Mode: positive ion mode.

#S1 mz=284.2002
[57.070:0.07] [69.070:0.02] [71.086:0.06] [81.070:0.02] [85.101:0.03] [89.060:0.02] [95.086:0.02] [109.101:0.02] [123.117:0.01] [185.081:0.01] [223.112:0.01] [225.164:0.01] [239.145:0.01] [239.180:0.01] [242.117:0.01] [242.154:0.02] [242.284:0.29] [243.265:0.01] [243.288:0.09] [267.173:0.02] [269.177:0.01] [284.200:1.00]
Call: Small ions: 109.101 C8H13+, 95.086 C7H11+, 85.101 C6H13+, 81.070 C6H9+, 71.086 C5H11+, 69.070 C5H9+, 57.070 C4H9+. No confident formula. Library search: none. Eluted at 4.6 min.

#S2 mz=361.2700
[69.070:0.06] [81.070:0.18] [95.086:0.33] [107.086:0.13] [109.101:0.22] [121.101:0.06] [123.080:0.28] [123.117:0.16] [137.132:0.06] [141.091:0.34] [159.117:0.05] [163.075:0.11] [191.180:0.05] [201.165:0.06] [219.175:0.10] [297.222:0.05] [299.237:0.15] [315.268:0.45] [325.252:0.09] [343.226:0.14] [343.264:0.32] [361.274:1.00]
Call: Small ions: 159.117 C12H15+, 137.132 C10H17+, 123.117 C9H15+, 121.101 C9H13+, 109.101 C8H13+, 107.086 C8H11+, 95.086 C7H11+, 81.070 C6H9+, 69.070 C5H9+. No confident formula. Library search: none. Eluted at 4.6 min.

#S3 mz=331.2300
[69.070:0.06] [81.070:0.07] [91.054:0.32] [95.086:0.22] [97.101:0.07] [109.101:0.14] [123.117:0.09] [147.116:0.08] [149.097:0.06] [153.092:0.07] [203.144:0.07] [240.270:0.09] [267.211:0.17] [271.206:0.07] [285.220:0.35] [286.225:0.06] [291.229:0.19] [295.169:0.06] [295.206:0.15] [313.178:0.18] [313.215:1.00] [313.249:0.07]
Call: Small ions: 149.097 C10H13O+, 123.117 C9H15+, 109.101 C8H13+, 97.101 C7H13+, 95.086 C7H11+, 91.054 C7H7+, 81.070 C6H9+, 69.070 C5H9+. No confident formula. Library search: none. Eluted at 4.6 min.

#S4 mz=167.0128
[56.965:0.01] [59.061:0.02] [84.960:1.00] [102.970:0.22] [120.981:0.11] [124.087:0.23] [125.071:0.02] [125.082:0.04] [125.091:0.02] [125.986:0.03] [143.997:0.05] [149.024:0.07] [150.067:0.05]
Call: Reads as inorganic or metal-containing ion. Confidence 0.80. Eluted at 4.7 min.

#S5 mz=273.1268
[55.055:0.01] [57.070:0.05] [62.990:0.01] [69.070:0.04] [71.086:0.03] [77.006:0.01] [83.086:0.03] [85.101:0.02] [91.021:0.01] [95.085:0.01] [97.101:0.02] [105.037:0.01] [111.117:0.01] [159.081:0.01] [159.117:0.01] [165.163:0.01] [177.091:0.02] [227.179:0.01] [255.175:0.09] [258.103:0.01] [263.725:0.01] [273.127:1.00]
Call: Small ions: 159.117 C12H15+, 111.117 C8H15+, 97.101 C7H13+, 95.085 C7H11+, 85.101 C6H13+, 83.086 C6H11+, 71.086 C5H11+, 69.070 C5H9+, 57.070 C4H9+, 55.055 C4H7+. No confident formula. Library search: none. Eluted at 4.7 min.

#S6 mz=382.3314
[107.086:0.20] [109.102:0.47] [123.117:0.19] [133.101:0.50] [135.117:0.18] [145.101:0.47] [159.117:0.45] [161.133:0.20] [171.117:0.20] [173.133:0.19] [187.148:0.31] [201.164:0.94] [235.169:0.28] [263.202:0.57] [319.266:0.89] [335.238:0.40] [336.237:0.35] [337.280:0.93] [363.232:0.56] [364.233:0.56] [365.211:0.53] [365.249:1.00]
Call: Tentative composition C23H44NO3+. Eluted at 4.7 min.

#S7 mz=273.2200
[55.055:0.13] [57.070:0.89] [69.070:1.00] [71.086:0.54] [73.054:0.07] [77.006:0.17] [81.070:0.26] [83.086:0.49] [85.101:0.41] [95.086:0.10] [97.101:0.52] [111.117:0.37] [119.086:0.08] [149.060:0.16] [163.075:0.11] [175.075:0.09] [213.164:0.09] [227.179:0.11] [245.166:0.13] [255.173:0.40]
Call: Mass differences fit C2H6O to 227.179. Small ions: 119.086 C9H11+, 111.117 C8H15+, 97.101 C7H13+, 95.086 C7H11+, 85.101 C6H13+, 83.086 C6H11+, 81.070 C6H9+, 71.086 C5H11+, 69.070 C5H9+, 57.070 C4H9+, 55.055 C4H7+. Tentative formulas, best first: C19H29O+, score 0.32. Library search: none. Eluted at 4.7 min.

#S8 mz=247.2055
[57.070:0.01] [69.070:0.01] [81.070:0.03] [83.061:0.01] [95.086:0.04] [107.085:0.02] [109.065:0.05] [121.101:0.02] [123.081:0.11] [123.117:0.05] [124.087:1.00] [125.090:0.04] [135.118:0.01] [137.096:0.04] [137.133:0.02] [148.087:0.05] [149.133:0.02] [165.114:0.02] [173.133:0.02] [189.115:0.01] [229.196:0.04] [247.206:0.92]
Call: Composition C17H27O+; not identified further. Eluted at 4.7 min.

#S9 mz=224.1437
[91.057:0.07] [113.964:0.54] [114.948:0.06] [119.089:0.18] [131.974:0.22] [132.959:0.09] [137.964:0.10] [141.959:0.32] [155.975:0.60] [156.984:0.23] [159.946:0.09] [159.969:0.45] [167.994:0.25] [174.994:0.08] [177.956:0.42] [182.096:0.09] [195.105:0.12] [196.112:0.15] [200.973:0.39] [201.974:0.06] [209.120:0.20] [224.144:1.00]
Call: Composition C16H18N+; not identified further. This scan alone may not settle the call. Some main peaks are unassigned, so the spectrum may be mixed. Eluted at 4.7 min.

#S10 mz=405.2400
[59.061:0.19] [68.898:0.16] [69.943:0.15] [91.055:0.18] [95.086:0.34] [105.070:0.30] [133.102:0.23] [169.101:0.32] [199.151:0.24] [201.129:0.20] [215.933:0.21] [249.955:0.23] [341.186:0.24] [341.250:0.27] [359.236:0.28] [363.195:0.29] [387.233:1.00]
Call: Mass differences fit C3H6 to 363.195, CH2O2 to 359.236. Small ions: 169.101 C13H13+, 133.102 C10H13+, 105.070 C8H9+, 95.086 C7H11+, 91.055 C7H7+, 59.061 C2H7N2+. Tentative formulas, best first: C19H37N2O5S+, score 0.13. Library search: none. Eluted at 4.8 min.

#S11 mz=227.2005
[55.055:0.39](C4H7+) [57.070:0.20](C4H9+) [69.070:0.67](C5H9+) [71.086:0.18](C5H11+) [81.070:0.18](C6H9+) [83.086:0.64](C6H11+) [89.060:0.18] [93.070:0.38](C7H9+) [95.086:0.51](C7H11+) [97.101:0.57](C7H13+) [107.086:0.32](C8H11+) [109.102:0.19](C8H13+) [111.080:0.37](C7H11O+) [111.117:0.17](C8H15+) [119.975:0.43] [121.065:1.00] [121.101:0.19](C9H13+) [135.117:0.41] [163.941:0.33] [163.965:0.45] [191.180:0.51](C14H23+) [209.190:0.15](C14H25O+)
Call: Composition C14H27O2+; not identified further. Confidence 1.00. Eluted at 4.8 min.

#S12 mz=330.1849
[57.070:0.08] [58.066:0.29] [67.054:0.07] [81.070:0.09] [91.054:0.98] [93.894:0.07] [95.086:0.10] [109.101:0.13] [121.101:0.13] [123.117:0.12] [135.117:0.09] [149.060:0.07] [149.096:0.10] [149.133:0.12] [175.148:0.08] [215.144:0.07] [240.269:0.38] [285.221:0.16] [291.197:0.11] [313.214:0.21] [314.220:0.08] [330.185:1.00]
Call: Small ions: 149.133 C11H17+, 135.117 C10H15+, 123.117 C9H15+, 121.101 C9H13+, 109.101 C8H13+, 95.086 C7H11+, 91.054 C7H7+, 81.070 C6H9+, 67.054 C5H7+, 58.066 C3H8N+, 57.070 C4H9+. No confident formula. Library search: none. Eluted at 4.8 min.

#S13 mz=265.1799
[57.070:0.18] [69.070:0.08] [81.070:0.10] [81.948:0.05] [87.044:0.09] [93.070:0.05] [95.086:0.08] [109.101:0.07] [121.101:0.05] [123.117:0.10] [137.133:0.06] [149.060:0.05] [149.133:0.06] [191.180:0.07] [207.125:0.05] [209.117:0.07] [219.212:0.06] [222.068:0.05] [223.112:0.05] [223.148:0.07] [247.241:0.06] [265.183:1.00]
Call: Mass differences fit C4H8 to 209.117, C2H2O3 to 191.180. Tentative formulas, best first: C16H25O3+, score 0.55. If C16H25O3+: peaks explained: 209.117 C12H17O3+, 191.180 C14H23+, 149.133 C11H17+, 149.060 C9H9O2+, 137.133 C10H17+, 123.117 C9H15+, 121.101 C9H13+, 109.101 C8H13+, 95.086 C7H11+, 93.070 C7H9+, 87.044 C4H7O2+, 81.070 C6H9+, 69.070 C5H9+, 57.070 C4H9+. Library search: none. Eluted at 4.8 min.

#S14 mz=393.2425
[69.070:0.04](C5H9+) [71.086:0.06](C5H11+) [81.070:0.05](C6H9+) [95.086:0.12](C7H11+) [145.101:0.04](C11H13+) [149.023:0.27](C8H5O3+) [150.027:0.17] [267.104:0.06] [287.144:0.08] [291.174:0.07](C21H23O+) [293.155:0.16](C20H21O2+) [309.149:0.21](C20H21O3+) [315.175:0.15](C23H23O+) [333.185:0.15](C23H25O2+) [333.223:0.07](C24H29O+) [347.199:0.04](C24H27O2+) [347.238:0.07](C25H31O+) [351.196:0.06](C23H27O3+) [375.195:0.11] [375.235:0.30] [376.235:0.06] [393.243:1.00](C26H33O3+ (precursor))
Call: Tentative composition C26H33O3+. Confidence 0.81. Eluted at 4.9 min.

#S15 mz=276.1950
[55.900:0.01] [57.070:0.06](C4H9+) [71.086:0.02](C5H11+) [85.101:0.01](C6H13+) [86.003:0.01] [89.060:0.01] [107.070:0.01] [110.954:0.01] [121.101:0.01](C9H13+) [167.089:0.01] [204.210:0.01] [235.170:0.02](C15H23O2+) [261.116:0.01] [276.196:1.00](C17H26NO2+ (precursor))
Call: Tentative composition C17H26NO2+. Confidence 0.66. Eluted at 4.9 min.

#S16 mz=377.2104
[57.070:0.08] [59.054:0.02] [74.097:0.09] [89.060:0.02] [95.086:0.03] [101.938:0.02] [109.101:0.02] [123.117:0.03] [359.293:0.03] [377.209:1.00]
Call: Small ions: 123.117 C9H15+, 109.101 C8H13+, 95.086 C7H11+, 89.060 C4H9O2+, 74.097 C4H12N+, 57.070 C4H9+. No confident formula. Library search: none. Eluted at 5.0 min.

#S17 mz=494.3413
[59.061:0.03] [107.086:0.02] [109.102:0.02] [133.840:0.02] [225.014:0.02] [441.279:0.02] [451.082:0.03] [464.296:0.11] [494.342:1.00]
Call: Small ions: 109.102 C8H13+, 107.086 C8H11+, 59.061 C2H7N2+. No confident formula. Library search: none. Eluted at 5.1 min.

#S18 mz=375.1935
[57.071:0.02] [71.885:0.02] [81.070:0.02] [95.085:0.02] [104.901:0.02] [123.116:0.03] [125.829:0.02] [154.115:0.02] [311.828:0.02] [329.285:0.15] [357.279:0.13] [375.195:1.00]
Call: Small ions: 123.116 C9H15+, 95.085 C7H11+, 81.070 C6H9+, 57.071 C4H9+. No confident formula. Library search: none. Eluted at 5.2 min.

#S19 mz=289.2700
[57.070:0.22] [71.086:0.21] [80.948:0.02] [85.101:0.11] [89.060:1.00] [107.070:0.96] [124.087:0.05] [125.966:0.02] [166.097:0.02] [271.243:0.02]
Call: Small ions: 89.060 C4H9O2+, 85.101 C6H13+, 71.086 C5H11+, 57.070 C4H9+. No confident formula. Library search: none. Eluted at 5.2 min.

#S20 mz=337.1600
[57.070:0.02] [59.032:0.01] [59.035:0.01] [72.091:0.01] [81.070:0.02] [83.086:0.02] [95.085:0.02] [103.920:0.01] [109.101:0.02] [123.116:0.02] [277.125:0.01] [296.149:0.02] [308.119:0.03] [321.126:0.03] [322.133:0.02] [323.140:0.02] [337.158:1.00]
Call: Tentative composition C25H21O+. Possibly formed in the source. Eluted at 5.3 min.

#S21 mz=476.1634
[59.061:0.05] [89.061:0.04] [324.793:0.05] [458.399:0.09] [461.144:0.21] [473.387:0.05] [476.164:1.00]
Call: Small ions: 89.061 C4H9O2+, 59.061 C2H7N2+. No confident formula. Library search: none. Eluted at 5.3 min.

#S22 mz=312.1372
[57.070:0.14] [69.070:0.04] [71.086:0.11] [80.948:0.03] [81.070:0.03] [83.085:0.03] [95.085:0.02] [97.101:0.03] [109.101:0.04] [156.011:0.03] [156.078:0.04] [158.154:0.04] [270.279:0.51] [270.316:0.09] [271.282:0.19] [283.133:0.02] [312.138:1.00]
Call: Small ions: 109.101 C8H13+, 97.101 C7H13+, 83.085 C6H11+, 81.070 C6H9+, 71.086 C5H11+, 69.070 C5H9+, 57.070 C4H9+. No confident formula. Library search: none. Eluted at 5.4 min.

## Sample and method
Source given for the study: environmental samples
Acquired on: Q Exactive
Preparation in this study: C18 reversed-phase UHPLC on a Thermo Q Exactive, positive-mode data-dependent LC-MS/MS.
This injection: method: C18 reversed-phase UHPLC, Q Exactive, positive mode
Dataset: EMP 500 Metabolomics
Tags: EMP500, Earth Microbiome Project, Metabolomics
